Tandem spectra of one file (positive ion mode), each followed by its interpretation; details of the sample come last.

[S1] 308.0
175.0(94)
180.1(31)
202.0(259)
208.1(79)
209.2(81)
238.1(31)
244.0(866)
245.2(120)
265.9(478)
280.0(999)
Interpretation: Reads as inorganic or metal-containing ion. A better scan would help confirm this. Estimated probability 0.78. tR 365 s. Energy setting: 35.

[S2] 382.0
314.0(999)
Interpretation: Reads as inorganic or metal-containing ion. Estimated probability 0.65. tR 414 s. Energy setting: 35.

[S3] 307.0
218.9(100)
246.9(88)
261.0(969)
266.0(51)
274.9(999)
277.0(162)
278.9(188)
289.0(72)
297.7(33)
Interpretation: Reads as inorganic or metal-containing ion. Estimated probability 0.65. tR 416 s. Energy setting: 35.

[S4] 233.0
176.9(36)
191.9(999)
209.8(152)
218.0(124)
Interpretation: Reads as inorganic or metal-containing ion. A better scan would help confirm this. Estimated probability 0.78. tR 545 s. Energy setting: 35.

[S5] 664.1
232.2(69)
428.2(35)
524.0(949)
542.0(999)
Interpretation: Reads as inorganic or metal-containing ion. Estimated probability 0.65. tR 609 s. Energy setting: 35.

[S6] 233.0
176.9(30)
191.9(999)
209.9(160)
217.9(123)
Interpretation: Reads as inorganic or metal-containing ion. A better scan would help confirm this. Estimated probability 0.78. tR 703 s. Energy setting: 35.

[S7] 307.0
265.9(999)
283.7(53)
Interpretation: Reads as inorganic or metal-containing ion. Estimated probability 0.65. tR 808 s. Energy setting: 35.

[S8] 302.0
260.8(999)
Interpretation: Reads as inorganic or metal-containing ion. Estimated probability 0.65. tR 958 s. Energy setting: 35.

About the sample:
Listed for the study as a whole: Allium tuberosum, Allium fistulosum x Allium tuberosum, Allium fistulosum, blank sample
Mass spectrometer: LTQ-FT (Thermo Fisher Scientific)
Sample metadata: cultivar: Nissatonegi; organism: Allium fistulosum; tissue: leaf
Study: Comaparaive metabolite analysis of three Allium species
